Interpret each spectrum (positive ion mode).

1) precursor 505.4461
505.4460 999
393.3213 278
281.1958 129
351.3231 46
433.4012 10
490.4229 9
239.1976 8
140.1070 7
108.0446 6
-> Formula candidates: C29H61O6+, score 0.48. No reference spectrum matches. Elutes at 28.5 min.

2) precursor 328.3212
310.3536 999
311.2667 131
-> Ion formula C20H42NO2+; adduct and structure open. Much of the strong signal is not assigned to this ion. Elutes at 28.5 min.

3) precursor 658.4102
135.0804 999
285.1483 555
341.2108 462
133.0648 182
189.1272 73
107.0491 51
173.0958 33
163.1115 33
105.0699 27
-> C41H56NO6+; most likely C41H52O6 as [M+NH4]+. No structure assigned. Elutes at 28.5 min.
Possible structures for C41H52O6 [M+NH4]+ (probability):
CC(C)(C)c1ccc(OCC(O)COc2ccc(C(C)(C)c3ccc(OCC(O)COc4ccc(C(C)(C)C)cc4)cc3)cc2)cc1 (in silico): 0.22
other: 0.78

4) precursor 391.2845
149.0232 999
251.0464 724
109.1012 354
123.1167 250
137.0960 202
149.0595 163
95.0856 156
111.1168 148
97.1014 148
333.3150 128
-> Best ion formula, uncertain: C24H39O4+. Elutes at 28.6 min.

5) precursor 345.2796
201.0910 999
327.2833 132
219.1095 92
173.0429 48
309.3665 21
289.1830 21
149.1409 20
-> Best ion formula, uncertain: C23H37O2+. A better scan would help confirm this. Much of the strong signal is not assigned to this ion. Elutes at 28.6 min.

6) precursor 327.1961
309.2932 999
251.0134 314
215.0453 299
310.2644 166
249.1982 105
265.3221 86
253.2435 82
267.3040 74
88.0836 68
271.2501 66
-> Ion formula C21H27O3+; adduct and structure open. A better scan would help confirm this. Elutes at 28.7 min.

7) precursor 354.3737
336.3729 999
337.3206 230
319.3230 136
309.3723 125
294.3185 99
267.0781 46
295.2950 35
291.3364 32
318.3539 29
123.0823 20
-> Best ion formula, uncertain: C23H48NO+. A better scan would help confirm this. Much of the strong signal is not assigned to this ion. Elutes at 28.7 min.

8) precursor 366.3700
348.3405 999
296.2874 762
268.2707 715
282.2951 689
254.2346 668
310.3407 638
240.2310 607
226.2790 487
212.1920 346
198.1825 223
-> Ion formula C24H48NO+; adduct and structure open. A better scan would help confirm this. Much of the strong signal is not assigned to this ion. Elutes at 28.8 min.

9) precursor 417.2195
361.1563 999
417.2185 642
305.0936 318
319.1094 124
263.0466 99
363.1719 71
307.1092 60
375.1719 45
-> Precursor loses C4H8 to 361.1563. Formula candidates: C24H34O4P+, score 0.21. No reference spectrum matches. Elutes at 28.9 min.

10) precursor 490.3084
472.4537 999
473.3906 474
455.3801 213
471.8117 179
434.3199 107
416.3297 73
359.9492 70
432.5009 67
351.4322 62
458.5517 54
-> Best ion formula, uncertain: C28H45NO4P+. This ion alone may not settle the call. Much of the strong signal is not assigned to this ion. Elutes at 29.0 min.

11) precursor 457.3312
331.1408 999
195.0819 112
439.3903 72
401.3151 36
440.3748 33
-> Best ion formula, uncertain: C29H45O4+. A better scan would help confirm this. Much of the strong signal is not assigned to this ion. Elutes at 29.2 min.

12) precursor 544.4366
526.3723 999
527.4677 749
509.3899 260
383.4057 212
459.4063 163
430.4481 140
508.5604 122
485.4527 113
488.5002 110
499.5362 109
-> Best ion formula, uncertain: C34H58NO4+. Elutes at 29.3 min.

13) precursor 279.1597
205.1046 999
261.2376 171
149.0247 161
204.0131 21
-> Ion formula C16H23O4+; adduct and structure open. A better scan would help confirm this. Much of the strong signal is not assigned to this ion. Elutes at 29.5 min.

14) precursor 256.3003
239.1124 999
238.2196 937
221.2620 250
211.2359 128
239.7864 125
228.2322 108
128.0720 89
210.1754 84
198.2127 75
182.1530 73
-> Best ion formula, uncertain: C17H38N+. Much of the strong signal is not assigned to this ion. Elutes at 29.6 min.

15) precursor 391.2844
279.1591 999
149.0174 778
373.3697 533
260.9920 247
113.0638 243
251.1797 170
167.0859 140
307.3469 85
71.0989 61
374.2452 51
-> Best ion formula, uncertain: C24H39O4+. A better scan would help confirm this. Elutes at 29.7 min.

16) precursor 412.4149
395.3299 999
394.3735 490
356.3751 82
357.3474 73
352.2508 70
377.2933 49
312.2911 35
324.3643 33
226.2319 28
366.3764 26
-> Best ion formula, uncertain: C26H54NO2+. Much of the strong signal is not assigned to this ion. Elutes at 29.7 min.

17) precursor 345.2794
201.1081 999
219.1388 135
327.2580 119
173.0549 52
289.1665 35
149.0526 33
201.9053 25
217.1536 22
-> Ion formula C23H37O2+; adduct and structure open. A better scan would help confirm this. Elutes at 29.8 min.

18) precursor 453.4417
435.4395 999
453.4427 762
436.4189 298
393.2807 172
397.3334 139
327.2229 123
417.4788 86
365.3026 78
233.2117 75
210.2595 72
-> Best ion formula, uncertain: C28H57N2O2+. A better scan would help confirm this. Much of the strong signal is not assigned to this ion. Elutes at 29.8 min.

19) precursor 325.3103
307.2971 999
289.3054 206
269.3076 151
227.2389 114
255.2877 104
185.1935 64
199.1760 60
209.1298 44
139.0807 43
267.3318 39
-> Best ion formula, uncertain: C21H41O2+. Elutes at 29.9 min.

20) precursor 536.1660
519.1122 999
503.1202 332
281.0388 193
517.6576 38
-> Likely siloxane background ion. A better scan would help confirm this. Elutes at 30.1 min.

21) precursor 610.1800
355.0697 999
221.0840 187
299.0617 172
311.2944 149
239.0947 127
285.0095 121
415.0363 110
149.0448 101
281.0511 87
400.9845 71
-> Likely siloxane background ion. Elutes at 30.2 min.

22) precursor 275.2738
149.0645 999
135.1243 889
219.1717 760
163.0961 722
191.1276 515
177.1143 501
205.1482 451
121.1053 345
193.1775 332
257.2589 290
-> Ion formula C20H35+; adduct and structure open. A better scan would help confirm this. Much of the strong signal is not assigned to this ion. Elutes at 30.5 min.

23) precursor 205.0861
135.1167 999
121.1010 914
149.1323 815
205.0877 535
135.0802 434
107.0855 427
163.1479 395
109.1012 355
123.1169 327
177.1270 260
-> Fragment formulas: 135.0802 C9H11O+, 121.1010 C9H13+, 107.0855 C8H11+. Ion formula C12H13O3+; adduct and structure open. Elutes at 30.5 min.

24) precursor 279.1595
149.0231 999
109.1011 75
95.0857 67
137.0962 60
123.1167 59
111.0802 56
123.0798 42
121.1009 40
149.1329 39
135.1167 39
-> Assigned ions: 149.0231 C8H5O3+, 109.1011 C8H13+. C16H23O4+; most likely C16H22O4 as [M+H]+. No structure assigned. Likely class: Benzene and substituted derivatives. Elutes at 30.5 min.
Possible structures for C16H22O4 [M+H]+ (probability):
Dibutyl phthalate, CCCCOC(=O)c1ccccc1C(=O)OCCCC: 0.30
Diisobutyl phthalate, CC(C)COC(=O)c1ccccc1C(=O)OCC(C)C: 0.07
MEHP, CCCCC(CC)COC(=O)c1ccccc1C(=O)O: 0.05
other: 0.58

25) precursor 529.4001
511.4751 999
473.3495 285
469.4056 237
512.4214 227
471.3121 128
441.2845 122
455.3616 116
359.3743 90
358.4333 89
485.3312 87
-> Ion formula C32H53N2O4+; adduct and structure open. This ion alone may not settle the call. Elutes at 30.6 min.

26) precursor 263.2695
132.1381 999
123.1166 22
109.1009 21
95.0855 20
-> Best ion formula, uncertain: C14H35N2O2+. A better scan would help confirm this. Elutes at 30.6 min.

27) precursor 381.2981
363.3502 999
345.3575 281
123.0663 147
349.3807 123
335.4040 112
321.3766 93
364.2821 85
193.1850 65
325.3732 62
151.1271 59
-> Ion formula C21H42NaO4+; adduct and structure open. This ion alone may not settle the call. Elutes at 30.7 min.

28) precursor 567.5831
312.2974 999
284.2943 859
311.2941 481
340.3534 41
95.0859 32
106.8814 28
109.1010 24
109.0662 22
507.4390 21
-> Ion formula C36H75N2O2+; adduct and structure open. Elutes at 30.7 min.

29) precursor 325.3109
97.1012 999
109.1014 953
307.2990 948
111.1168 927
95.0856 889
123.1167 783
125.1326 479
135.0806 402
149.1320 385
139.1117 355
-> Precursor loses H2O to 307.2990. C21H41O2+; most likely C21H40O2 as [M+H]+. No structure assigned. Likely class: Fatty Acyls. Elutes at 31.0 min.

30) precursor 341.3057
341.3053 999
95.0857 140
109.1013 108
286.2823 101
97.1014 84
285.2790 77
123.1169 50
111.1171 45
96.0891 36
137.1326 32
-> Probably MG 18:0, C21H42O4, as [M+H-H2O]+. A better scan would help confirm this. Elutes at 31.1 min.

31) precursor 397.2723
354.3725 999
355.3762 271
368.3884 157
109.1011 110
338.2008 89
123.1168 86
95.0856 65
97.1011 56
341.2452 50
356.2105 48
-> Low-mass fragments fit 123.1168 C9H15+, 109.1011 C8H13+, 97.1011 C7H13+, 95.0856 C7H11+. No formula scored well. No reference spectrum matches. Elutes at 31.2 min.

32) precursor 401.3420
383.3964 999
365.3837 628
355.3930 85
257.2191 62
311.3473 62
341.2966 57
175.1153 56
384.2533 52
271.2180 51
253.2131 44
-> Ion formula C27H45O2+; adduct and structure open. A better scan would help confirm this. Much of the strong signal is not assigned to this ion. Elutes at 31.3 min.

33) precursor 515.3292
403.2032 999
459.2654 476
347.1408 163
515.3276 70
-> Precursor loses C4H8 to 459.2654. C31H48O4P+; most likely C31H47O4P as [M+H]+. No structure assigned. Elutes at 31.4 min.

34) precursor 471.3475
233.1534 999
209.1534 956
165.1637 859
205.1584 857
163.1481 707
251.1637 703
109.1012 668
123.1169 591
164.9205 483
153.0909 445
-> C30H47O4+; most likely C30H46O4 as [M+H]+. No structure assigned. Elutes at 31.5 min.

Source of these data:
Organism: Homo sapiens
MS platform: LTQ Orbitrap Velos
Method: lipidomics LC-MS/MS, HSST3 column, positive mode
Time: 36 h
Material: primary lung fibroblasts
Treatment: mock infection (control)
Data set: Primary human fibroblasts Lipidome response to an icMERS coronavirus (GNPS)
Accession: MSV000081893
